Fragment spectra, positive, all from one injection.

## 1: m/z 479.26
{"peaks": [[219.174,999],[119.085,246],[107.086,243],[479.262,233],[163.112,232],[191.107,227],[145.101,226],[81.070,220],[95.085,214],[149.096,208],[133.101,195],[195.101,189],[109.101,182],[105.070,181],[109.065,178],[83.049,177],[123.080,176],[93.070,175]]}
Low-mass fragments fit 163.112 C11H15O+, 149.096 C10H13O+, 123.080 C8H11O+, 119.085 C9H11+, 109.101 C8H13+, 109.065 C7H9O+, 107.086 C8H11+, 105.070 C8H9+, 95.085 C7H11+, 93.070 C7H9+, 83.049 C5H7O+, 81.070 C6H9+. Elutes at 9.5 min.

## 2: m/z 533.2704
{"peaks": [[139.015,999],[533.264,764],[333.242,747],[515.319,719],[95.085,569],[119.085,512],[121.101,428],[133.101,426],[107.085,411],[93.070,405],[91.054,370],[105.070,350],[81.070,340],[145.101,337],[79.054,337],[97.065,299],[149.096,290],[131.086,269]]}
Low-mass fragments fit 149.096 C10H13O+, 131.086 C10H11+, 121.101 C9H13+, 119.085 C9H11+, 107.085 C8H11+, 105.070 C8H9+, 97.065 C6H9O+, 95.085 C7H11+, 93.070 C7H9+, 91.054 C7H7+, 81.070 C6H9+, 79.054 C6H7+. Elutes at 9.5 min.

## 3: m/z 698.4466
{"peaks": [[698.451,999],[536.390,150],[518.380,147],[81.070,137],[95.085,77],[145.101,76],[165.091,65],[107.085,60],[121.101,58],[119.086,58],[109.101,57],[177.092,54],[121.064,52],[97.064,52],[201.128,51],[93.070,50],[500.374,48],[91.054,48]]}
Low-mass fragments fit 121.101 C9H13+, 119.086 C9H11+, 109.101 C8H13+, 107.085 C8H11+, 97.064 C6H9O+, 95.085 C7H11+, 93.070 C7H9+, 91.054 C7H7+, 81.070 C6H9+. Elutes at 9.5 min.

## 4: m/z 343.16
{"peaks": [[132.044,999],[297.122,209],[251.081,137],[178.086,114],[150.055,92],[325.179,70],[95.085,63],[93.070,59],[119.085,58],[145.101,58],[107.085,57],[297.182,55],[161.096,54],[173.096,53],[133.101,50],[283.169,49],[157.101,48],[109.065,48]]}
Low-mass fragments fit 119.085 C9H11+, 107.085 C8H11+, 95.085 C7H11+, 93.070 C7H9+. Elutes at 9.5 min.

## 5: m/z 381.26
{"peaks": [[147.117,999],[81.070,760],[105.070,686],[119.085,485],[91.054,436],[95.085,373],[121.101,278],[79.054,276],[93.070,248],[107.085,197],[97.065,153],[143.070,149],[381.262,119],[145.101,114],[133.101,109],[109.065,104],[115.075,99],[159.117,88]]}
Low-mass fragments fit 159.117 C12H15+, 147.117 C11H15+, 143.070 C7H11O3+, 121.101 C9H13+, 119.085 C9H11+, 115.075 C6H11O2+, 109.065 C7H9O+, 107.085 C8H11+, 105.070 C8H9+, 97.065 C6H9O+, 95.085 C7H11+, 93.070 C7H9+, 91.054 C7H7+, 81.070 C6H9+, 79.054 C6H7+. Elutes at 9.6 min.

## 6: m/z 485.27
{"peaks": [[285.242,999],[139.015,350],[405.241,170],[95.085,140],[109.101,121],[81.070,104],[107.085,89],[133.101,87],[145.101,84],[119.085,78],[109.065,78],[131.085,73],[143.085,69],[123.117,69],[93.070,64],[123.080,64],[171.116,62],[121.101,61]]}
Low-mass fragments fit 171.116 C13H15+, 143.085 C11H11+, 131.085 C10H11+, 123.117 C9H15+, 123.080 C8H11O+, 121.101 C9H13+, 119.085 C9H11+, 109.101 C8H13+, 109.065 C7H9O+, 107.085 C8H11+, 95.085 C7H11+, 93.070 C7H9+, 81.070 C6H9+. Elutes at 9.7 min.

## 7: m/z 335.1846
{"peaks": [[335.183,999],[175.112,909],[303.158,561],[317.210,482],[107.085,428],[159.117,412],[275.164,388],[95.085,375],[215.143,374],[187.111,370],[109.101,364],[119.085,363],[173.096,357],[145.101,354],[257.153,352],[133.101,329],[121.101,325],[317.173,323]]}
Low-mass fragments fit 159.117 C12H15+, 121.101 C9H13+, 119.085 C9H11+, 109.101 C8H13+, 107.085 C8H11+, 95.085 C7H11+. Elutes at 9.7 min.

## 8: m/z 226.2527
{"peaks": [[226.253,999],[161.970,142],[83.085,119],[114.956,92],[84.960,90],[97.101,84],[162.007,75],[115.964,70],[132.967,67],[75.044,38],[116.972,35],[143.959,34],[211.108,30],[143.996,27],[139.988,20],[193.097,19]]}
Low-mass fragments fit 97.101 C7H13+, 83.085 C6H11+. Elutes at 9.7 min.

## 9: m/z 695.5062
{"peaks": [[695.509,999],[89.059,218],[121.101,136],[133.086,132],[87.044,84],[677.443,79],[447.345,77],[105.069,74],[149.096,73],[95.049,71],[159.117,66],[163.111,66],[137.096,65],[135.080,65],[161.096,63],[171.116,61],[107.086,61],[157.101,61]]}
Low-mass fragments fit 171.116 C13H15+, 159.117 C12H15+, 157.101 C12H13+, 149.096 C10H13O+, 137.096 C9H13O+, 135.080 C9H11O+, 121.101 C9H13+, 107.086 C8H11+, 105.069 C8H9+, 95.049 C6H7O+, 89.059 C4H9O2+, 87.044 C4H7O2+. Elutes at 9.8 min.

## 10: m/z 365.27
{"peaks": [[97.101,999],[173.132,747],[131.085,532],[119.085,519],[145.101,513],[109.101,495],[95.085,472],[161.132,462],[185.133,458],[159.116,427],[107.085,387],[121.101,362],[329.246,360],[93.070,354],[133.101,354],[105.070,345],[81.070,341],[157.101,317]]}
Low-mass fragments fit 173.132 C13H17+, 161.132 C12H17+, 159.116 C12H15+, 157.101 C12H13+, 131.085 C10H11+, 121.101 C9H13+, 119.085 C9H11+, 109.101 C8H13+, 107.085 C8H11+, 105.070 C8H9+, 97.101 C7H13+, 95.085 C7H11+, 93.070 C7H9+, 81.070 C6H9+. Elutes at 9.8 min.

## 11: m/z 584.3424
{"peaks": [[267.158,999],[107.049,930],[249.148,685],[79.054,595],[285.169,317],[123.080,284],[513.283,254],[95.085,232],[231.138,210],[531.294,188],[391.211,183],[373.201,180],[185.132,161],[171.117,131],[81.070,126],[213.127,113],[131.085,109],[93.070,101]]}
Low-mass fragments fit 171.117 C13H15+, 131.085 C10H11+, 123.080 C8H11O+, 107.049 C7H7O+, 95.085 C7H11+, 93.070 C7H9+, 81.070 C6H9+, 79.054 C6H7+. Elutes at 9.9 min.

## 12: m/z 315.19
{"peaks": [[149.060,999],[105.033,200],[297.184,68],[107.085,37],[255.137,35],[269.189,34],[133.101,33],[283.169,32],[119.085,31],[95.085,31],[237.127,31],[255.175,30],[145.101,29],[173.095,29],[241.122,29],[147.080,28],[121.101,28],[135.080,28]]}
Probably not a sample metabolite as such: calcium adduct ion, CaC15H33NOS+. Confidence 0.52. Elutes at 9.9 min.

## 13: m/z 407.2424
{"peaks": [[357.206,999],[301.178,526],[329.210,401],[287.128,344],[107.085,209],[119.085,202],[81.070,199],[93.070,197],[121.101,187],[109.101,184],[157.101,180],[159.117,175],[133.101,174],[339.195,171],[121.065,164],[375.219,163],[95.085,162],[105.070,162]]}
Low-mass fragments fit 159.117 C12H15+, 157.101 C12H13+, 121.101 C9H13+, 121.065 C8H9O+, 119.085 C9H11+, 109.101 C8H13+, 107.085 C8H11+, 105.070 C8H9+, 95.085 C7H11+, 93.070 C7H9+, 81.070 C6H9+. Elutes at 9.9 min.

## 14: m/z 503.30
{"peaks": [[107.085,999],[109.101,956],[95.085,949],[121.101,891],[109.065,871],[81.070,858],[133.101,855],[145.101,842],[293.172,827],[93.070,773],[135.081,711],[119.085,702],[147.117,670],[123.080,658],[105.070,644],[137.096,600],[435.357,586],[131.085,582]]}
Low-mass fragments fit 147.117 C11H15+, 137.096 C9H13O+, 135.081 C9H11O+, 131.085 C10H11+, 123.080 C8H11O+, 121.101 C9H13+, 119.085 C9H11+, 109.101 C8H13+, 109.065 C7H9O+, 107.085 C8H11+, 105.070 C8H9+, 95.085 C7H11+, 93.070 C7H9+, 81.070 C6H9+. Elutes at 9.9 min.

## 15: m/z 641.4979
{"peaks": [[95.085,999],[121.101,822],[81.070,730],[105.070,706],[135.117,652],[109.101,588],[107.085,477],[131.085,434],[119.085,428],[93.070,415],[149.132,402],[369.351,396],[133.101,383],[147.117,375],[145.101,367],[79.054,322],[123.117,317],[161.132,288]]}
Low-mass fragments fit 161.132 C12H17+, 149.132 C11H17+, 147.117 C11H15+, 135.117 C10H15+, 131.085 C10H11+, 123.117 C9H15+, 121.101 C9H13+, 119.085 C9H11+, 109.101 C8H13+, 107.085 C8H11+, 105.070 C8H9+, 95.085 C7H11+, 93.070 C7H9+, 81.070 C6H9+, 79.054 C6H7+. Elutes at 10.0 min.

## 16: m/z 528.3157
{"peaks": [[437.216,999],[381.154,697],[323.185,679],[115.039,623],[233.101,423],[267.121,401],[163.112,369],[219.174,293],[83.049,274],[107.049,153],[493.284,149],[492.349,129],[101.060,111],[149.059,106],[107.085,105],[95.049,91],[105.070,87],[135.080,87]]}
Low-mass fragments fit 163.112 C11H15O+, 135.080 C9H11O+, 115.039 C5H7O3+, 107.085 C8H11+, 107.049 C7H7O+, 105.070 C8H9+, 101.060 C5H9O2+, 95.049 C6H7O+, 83.049 C5H7O+. Elutes at 10.0 min.

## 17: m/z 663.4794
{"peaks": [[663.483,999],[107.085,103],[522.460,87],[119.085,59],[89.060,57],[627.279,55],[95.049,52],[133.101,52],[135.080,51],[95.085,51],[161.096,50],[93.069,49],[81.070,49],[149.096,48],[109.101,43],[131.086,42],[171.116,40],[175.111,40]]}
Low-mass fragments fit 171.116 C13H15+, 149.096 C10H13O+, 135.080 C9H11O+, 131.086 C10H11+, 119.085 C9H11+, 109.101 C8H13+, 107.085 C8H11+, 95.085 C7H11+, 95.049 C6H7O+, 93.069 C7H9+, 89.060 C4H9O2+, 81.070 C6H9+. Elutes at 10.0 min.

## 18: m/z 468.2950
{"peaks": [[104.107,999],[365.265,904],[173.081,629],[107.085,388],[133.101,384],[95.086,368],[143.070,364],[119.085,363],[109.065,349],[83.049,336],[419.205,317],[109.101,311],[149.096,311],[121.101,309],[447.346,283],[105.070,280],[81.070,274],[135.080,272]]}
Low-mass fragments fit 173.081 C8H13O4+, 149.096 C10H13O+, 143.070 C7H11O3+, 135.080 C9H11O+, 121.101 C9H13+, 119.085 C9H11+, 109.101 C8H13+, 109.065 C7H9O+, 107.085 C8H11+, 105.070 C8H9+, 104.107 C5H14NO+, 95.086 C7H11+, 83.049 C5H7O+, 81.070 C6H9+. Elutes at 10.0 min.

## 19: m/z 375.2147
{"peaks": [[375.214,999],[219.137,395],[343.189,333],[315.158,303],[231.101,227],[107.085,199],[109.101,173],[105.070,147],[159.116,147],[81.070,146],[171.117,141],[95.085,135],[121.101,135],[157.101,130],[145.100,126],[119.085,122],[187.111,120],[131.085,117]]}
Low-mass fragments fit 171.117 C13H15+, 159.116 C12H15+, 157.101 C12H13+, 131.085 C10H11+, 121.101 C9H13+, 119.085 C9H11+, 109.101 C8H13+, 107.085 C8H11+, 105.070 C8H9+, 95.085 C7H11+, 81.070 C6H9+. Elutes at 10.1 min.

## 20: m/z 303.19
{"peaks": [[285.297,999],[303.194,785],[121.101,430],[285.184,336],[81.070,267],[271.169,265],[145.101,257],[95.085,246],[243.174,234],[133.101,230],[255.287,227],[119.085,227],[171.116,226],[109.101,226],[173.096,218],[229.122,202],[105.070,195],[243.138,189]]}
Low-mass fragments fit 171.116 C13H15+, 121.101 C9H13+, 119.085 C9H11+, 109.101 C8H13+, 105.070 C8H9+, 95.085 C7H11+, 81.070 C6H9+. Elutes at 10.1 min.

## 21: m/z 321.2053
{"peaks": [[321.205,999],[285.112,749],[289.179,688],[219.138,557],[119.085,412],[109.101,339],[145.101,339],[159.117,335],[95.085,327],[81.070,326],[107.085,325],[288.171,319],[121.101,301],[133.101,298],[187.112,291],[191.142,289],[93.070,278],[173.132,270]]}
Low-mass fragments fit 173.132 C13H17+, 159.117 C12H15+, 121.101 C9H13+, 119.085 C9H11+, 109.101 C8H13+, 107.085 C8H11+, 95.085 C7H11+, 93.070 C7H9+, 81.070 C6H9+. Elutes at 10.1 min.

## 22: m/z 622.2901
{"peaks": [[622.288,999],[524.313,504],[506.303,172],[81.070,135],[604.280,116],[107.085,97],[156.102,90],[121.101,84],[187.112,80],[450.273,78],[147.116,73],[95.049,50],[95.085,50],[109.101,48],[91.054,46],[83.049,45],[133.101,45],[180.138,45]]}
Low-mass fragments fit 156.102 C8H14NO2+, 147.116 C11H15+, 121.101 C9H13+, 109.101 C8H13+, 107.085 C8H11+, 95.085 C7H11+, 95.049 C6H7O+, 91.054 C7H7+, 83.049 C5H7O+, 81.070 C6H9+. Elutes at 10.2 min.

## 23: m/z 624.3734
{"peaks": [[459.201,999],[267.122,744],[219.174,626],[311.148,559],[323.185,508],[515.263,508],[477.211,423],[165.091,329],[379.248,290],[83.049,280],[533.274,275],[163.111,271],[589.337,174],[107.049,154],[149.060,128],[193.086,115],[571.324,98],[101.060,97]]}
Low-mass fragments fit 163.111 C11H15O+, 107.049 C7H7O+, 101.060 C5H9O2+, 83.049 C5H7O+. Elutes at 10.2 min.

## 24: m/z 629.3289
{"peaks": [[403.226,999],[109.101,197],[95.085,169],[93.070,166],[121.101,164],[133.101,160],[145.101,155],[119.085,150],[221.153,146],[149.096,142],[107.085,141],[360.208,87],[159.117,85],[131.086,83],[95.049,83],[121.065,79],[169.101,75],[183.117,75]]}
Low-mass fragments fit 169.101 C13H13+, 159.117 C12H15+, 149.096 C10H13O+, 131.086 C10H11+, 121.101 C9H13+, 121.065 C8H9O+, 119.085 C9H11+, 109.101 C8H13+, 107.085 C8H11+, 95.085 C7H11+, 95.049 C6H7O+, 93.070 C7H9+. Elutes at 10.2 min.

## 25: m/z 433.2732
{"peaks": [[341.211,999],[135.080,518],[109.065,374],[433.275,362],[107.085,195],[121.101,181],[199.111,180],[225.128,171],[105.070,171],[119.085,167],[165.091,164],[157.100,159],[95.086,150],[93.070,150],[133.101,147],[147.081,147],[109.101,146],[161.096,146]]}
Low-mass fragments fit 135.080 C9H11O+, 121.101 C9H13+, 119.085 C9H11+, 109.101 C8H13+, 109.065 C7H9O+, 107.085 C8H11+, 105.070 C8H9+, 95.086 C7H11+, 93.070 C7H9+. Elutes at 10.3 min.
